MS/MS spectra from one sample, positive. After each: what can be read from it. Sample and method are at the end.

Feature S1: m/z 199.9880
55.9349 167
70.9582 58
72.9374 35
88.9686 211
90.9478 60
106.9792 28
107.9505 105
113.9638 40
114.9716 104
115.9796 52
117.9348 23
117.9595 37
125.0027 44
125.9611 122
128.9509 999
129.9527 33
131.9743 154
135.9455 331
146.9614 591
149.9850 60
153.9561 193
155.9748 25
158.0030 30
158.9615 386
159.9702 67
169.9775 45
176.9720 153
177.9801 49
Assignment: Reads as inorganic or metal-containing ion. (p = 0.80). RT 7.8 min.

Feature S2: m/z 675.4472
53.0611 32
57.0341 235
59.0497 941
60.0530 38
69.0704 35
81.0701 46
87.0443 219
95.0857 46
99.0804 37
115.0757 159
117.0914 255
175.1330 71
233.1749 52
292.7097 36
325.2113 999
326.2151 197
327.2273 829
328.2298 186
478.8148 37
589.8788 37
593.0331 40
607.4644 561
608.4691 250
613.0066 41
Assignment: Fragments with one fitting formula: 117.0914 C6H13O2+, 115.0757 C6H11O2+, 87.0443 C4H7O2+, 59.0497 C3H7O+, 57.0341 C3H5O+. RT 7.5 min.

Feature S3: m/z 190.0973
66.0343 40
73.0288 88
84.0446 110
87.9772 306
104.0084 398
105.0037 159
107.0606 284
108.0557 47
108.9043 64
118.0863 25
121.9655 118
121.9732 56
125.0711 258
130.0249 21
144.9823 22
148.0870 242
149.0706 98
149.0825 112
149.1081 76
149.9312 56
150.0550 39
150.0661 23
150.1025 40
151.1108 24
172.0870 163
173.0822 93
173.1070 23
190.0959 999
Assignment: Neutral losses: H2O to 172.0870, C2H2O to 148.0870. Fragments with one fitting formula: 150.1025 C8H12N3+, 107.0606 C6H7N2+, 84.0446 C4H6NO+, 66.0343 C4H4N+. Possible markers: 84.0446 (glutamate or glutamine fragment). RT 7.4 min.

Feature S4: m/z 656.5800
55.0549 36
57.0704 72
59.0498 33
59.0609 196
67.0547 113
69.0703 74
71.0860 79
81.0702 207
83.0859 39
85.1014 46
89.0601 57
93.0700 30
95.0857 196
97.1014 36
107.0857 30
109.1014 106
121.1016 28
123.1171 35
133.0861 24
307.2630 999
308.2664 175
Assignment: Formula candidates: C39H78NO6+ (score 0.32, explains 86%). Fragments with one fitting formula: 109.1014 C8H13+, 95.0857 C7H11+, 89.0601 C4H9O2+, 81.0702 C6H9+, 71.0860 C5H11+, 69.0703 C5H9+, 67.0547 C5H7+, 59.0609 C2H7N2+, 57.0704 C4H9+. RT 7.4 min.

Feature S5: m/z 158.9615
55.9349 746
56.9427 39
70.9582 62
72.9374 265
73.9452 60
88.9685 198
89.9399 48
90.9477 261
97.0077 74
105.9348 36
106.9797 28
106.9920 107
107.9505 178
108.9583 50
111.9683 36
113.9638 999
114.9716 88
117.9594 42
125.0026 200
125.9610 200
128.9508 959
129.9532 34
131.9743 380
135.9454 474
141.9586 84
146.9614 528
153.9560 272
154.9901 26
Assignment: Reads as inorganic or metal-containing ion. (p = 0.80). RT 8.0 min.

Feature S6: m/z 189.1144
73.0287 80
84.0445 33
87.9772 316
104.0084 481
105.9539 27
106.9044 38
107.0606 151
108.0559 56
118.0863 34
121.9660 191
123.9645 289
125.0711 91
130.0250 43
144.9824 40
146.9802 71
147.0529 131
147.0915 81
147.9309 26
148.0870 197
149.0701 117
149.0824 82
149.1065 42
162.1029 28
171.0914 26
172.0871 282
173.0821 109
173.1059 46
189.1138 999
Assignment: Ion formula C10H13N4+; adduct and structure open. This scan alone may not settle the call. RT 7.7 min.

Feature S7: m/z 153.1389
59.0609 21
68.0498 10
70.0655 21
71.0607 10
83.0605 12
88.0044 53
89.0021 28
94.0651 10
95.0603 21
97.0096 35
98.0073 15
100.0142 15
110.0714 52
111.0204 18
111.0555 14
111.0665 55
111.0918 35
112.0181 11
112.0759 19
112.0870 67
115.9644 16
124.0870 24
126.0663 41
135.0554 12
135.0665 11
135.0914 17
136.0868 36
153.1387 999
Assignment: Ion formula probably C9H17N2+. This scan alone may not settle the call. RT 7.5 min.

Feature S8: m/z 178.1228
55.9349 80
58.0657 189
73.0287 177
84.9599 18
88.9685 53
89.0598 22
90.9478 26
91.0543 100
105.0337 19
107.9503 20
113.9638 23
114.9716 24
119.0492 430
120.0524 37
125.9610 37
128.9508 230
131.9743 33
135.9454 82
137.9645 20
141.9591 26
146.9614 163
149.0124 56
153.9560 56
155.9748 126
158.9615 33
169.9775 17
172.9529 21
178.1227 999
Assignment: [M]+ of C11H16NO; a weak lead is trimethyl(phenacyl)azanium, C[N+](C)(C)CC(=O)c1ccccc1 or something close to it. RT 7.9 min.

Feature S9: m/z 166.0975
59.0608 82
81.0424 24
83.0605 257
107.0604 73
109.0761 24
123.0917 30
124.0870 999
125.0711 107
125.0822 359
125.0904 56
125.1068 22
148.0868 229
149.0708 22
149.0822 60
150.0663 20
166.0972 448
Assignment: Likely formula C8H11N3O ([M+H]+, ion C8H12N3O+). (p = 0.89). RT 7.7 min.
Possible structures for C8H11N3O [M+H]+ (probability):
N-(2,5-dimethylpyrimidin-4-yl)acetamide, CC(=O)Nc1nc(C)ncc1C (in silico) (0.09)
CC(=O)Nc1cnc(C)nc1C (in silico) (0.04)
CC(=O)Nc1nc(C)cnc1C (in silico) (0.04)
not listed (0.83)
Annotated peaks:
166.0972 C8H12N3O+ (precursor)
148.0868 C8H10N3+ loss of H2O
125.0711 C6H9N2O+ loss of C2H3N
124.0870 C6H10N3+ loss of C2H2O
107.0604 C6H7N2+ loss of C2H5NO
83.0605 C4H7N2+ loss of C4H5NO
59.0608 C2H7N2+

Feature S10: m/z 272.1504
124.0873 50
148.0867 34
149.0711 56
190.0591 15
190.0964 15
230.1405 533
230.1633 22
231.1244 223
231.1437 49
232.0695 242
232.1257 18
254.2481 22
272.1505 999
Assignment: Neutral losses: C2H2O to 230.1405. Fragments with one fitting formula: 148.0867 C8H10N3+. RT 7.4 min.

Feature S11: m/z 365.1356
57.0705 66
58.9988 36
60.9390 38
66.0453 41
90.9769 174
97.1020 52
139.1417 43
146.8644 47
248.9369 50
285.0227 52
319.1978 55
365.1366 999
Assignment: Ion formula probably C20H22NaO5+. Another ion of the same compound would help confirm this. RT 8.0 min.

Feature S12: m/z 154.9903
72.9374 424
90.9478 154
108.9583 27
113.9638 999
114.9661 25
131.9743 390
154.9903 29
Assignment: Reads as inorganic or metal-containing ion. (p = 0.80). RT 7.9 min.

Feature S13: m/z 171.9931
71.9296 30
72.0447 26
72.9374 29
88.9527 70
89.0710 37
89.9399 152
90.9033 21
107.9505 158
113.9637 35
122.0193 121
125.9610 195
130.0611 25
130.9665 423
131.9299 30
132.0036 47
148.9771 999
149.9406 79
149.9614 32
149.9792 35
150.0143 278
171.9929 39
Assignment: Reads as inorganic or metal-containing ion. (p = 0.80). RT 7.9 min.

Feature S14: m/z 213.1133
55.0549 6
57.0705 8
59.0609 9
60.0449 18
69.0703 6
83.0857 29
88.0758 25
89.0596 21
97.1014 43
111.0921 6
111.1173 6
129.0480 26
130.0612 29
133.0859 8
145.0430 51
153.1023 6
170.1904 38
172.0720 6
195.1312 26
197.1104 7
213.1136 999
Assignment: Ion formula probably C12H13N4+. Another ion of the same compound would help confirm this. RT 7.5 min.

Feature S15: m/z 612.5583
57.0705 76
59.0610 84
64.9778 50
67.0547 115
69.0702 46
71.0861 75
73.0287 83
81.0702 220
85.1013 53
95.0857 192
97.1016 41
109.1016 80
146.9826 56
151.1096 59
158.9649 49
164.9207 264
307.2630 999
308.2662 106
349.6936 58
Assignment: Ion formula probably C37H74NO5+. (p = 0.71). RT 7.7 min.
Annotated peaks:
307.2630 C20H35O2+
109.1016 C8H13+
97.1016 C7H13+
95.0857 C7H11+
85.1013 C6H13+
81.0702 C6H9+
73.0287 C3H5O2+
71.0861 C5H11+
69.0702 C5H9+
67.0547 C5H7+
57.0705 C4H9+

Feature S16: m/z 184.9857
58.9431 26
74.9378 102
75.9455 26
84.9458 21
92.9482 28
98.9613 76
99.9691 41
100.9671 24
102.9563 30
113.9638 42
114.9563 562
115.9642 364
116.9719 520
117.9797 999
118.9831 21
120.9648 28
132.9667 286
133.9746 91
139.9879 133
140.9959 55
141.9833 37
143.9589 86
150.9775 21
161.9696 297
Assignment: Reads as inorganic or metal-containing ion. (p = 0.80). RT 7.7 min.

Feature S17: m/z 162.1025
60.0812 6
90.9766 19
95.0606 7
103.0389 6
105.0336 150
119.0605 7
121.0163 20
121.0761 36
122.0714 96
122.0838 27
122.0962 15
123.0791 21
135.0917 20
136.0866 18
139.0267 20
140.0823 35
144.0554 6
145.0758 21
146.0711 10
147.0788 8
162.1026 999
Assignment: Likely formula C9H11N3 ([M+H]+, ion C9H12N3+). (p = 0.90). RT 7.6 min.
Annotated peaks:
162.1026 C9H12N3+ (precursor)
146.0711 C8H8N3+ loss of CH4
145.0758 C9H9N2+ loss of NH3
136.0866 C7H10N3+ loss of C2H2
135.0917 C8H11N2+ loss of HCN
123.0791 C6H9N3+•
122.0962 C8H12N+ loss of CN2
122.0838 C7H10N2+•
122.0714 C6H8N3+ loss of C3H4
121.0761 C7H9N2+ loss of C2H3N
119.0605 C7H7N2+ loss of C2H5N
95.0606 C5H7N2+ loss of C4H5N

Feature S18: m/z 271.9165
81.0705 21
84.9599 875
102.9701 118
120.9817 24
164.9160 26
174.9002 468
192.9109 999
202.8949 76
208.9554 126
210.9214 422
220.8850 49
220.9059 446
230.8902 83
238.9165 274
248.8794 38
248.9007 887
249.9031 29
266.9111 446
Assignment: Reads as inorganic or metal-containing ion. (p = 0.80). RT 8.0 min.

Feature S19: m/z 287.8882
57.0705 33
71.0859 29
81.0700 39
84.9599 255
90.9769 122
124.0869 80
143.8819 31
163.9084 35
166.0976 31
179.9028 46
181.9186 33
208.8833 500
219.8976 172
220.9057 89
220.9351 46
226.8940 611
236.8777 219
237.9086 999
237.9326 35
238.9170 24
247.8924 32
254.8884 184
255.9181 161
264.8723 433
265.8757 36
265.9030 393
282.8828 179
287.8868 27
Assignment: Reads as inorganic or metal-containing ion. (p = 0.80). RT 8.0 min.

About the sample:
Organism: Homo sapiens
Acquired on: Q Exactive
Method: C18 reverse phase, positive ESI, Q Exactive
Time: day 7
Extract: ethanol-water (9:1)
Material: feces
Keywords: SEED, untargeted metabolomics, fecal
